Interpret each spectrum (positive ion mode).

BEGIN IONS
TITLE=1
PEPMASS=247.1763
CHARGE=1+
70.0652 37 C4H8N+
100.0756 31 C5H10NO+
115.0865 22 C5H11N2O+
116.0705 30 C5H10NO2+
118.0861 100 C5H12NO2+
130.0498 17 C5H8NO3+
130.0975 42 C5H12N3O+
144.0654 26 C6H10NO3+
175.1190 38 C6H15N4O2+ (C4H8O lost)
188.0916 70
END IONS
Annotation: Best ion formula, uncertain: C10H23N4O3+. Another ion of the same compound would help confirm this. Estimated probability 0.52. Observed at 22 s.

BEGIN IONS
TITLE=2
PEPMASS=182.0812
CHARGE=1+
95.0491 20 C6H7O+ (C3H5NO2 lost)
113.9636 70
123.0439 61 C7H7O2+ (C2H5NO lost)
131.9742 46
136.0756 100 C8H10NO+ (CH2O2 lost)
141.9584 18
159.0130 33
159.9690 32
165.0544 54 C9H9O3+ (NH3 lost)
182.0808 33 C9H12NO3+ (precursor)
END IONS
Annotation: [M+H]+ of C9H11NO3; probably Tyrosine, NC(Cc1ccc(O)cc1)C(=O)O or a near isomer. Estimated probability 0.82. Observed at 22 s.
Possible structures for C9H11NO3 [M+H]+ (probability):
- Tyrosine, NC(Cc1ccc(O)cc1)C(=O)O, p=0.38
- not listed, p=0.62

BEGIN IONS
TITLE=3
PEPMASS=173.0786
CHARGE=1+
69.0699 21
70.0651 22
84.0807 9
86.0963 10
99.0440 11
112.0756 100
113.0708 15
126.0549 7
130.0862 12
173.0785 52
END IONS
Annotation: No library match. Formula: undetermined. Low-mass fragments fit 126.0549 C6H8NO2+, 113.0708 C5H9N2O+, 99.0440 C5H7O2+, 70.0651 C4H8N+. Observed at 26 s.

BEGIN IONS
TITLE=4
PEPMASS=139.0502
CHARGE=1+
83.0490 6 C5H7O+ (CN2O lost)
93.0698 11
95.0491 17
97.0647 15
111.0440 11
111.0804 8
112.0756 7
121.0396 100 C6H5N2O+ (H2O lost)
121.0642 6
139.0502 28 C6H7N2O2+ (precursor)
END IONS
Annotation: [M+H]+ of C6H6N2O2; best candidate, uncertain: Urocanic acid, O=C(O)C=Cc1cnc[nH]1. Estimated probability 0.62. Observed at 27 s.
Possible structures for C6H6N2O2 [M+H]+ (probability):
- Urocanic acid, O=C(O)C=Cc1cnc[nH]1, p=0.62
- not listed, p=0.38

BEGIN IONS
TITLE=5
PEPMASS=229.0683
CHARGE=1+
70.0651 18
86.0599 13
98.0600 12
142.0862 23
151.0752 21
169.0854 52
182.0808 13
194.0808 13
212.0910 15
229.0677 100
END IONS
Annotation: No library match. Formula: undetermined. Low-mass fragments fit 98.0600 C5H8NO+, 86.0599 C4H8NO+, 70.0651 C4H8N+. Observed at 28 s.

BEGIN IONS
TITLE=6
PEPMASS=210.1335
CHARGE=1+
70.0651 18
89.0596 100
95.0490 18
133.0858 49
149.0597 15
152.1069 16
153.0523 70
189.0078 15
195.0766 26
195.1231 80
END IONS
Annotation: Best ion formula, uncertain: C8H20NO5+. Observed at 28 s.

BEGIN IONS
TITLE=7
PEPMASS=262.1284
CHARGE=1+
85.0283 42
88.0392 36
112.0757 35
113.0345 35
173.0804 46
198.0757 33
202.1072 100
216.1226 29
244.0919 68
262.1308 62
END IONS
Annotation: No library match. Formula: undetermined. Mass differences fit CH2O2 to 216.1226, C2H4O2 to 202.1072. Low-mass fragments fit 113.0345 C4H5N2O2+, 112.0757 C6H10NO+, 88.0392 C3H6NO2+, 85.0283 C4H5O2+. Observed at 28 s.

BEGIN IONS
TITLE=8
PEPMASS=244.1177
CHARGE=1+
70.0652 38 C4H8N+
100.0757 31 C5H10NO+
114.0549 41 C5H8NO2+
193.0286 35
198.0756 36 C9H12NO4+ (C2H6O lost)
203.0131 32
208.0962 38 C11H14NO3+ (2 H2O lost)
221.0234 70
226.1060 37
244.1181 100 C11H18NO5+ (precursor)
END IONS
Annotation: Best ion formula, uncertain: C11H18NO5+. Estimated probability 0.81. Observed at 29 s.

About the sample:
Source given for the study: built environment
Mass spectrometer: Q Exactive
This injection: setting: research building; method: C18 positive ESI Q Exactive Plus; surface location: stair_handrail; material: metal surface swab; extract: 50% ethanol
Dataset: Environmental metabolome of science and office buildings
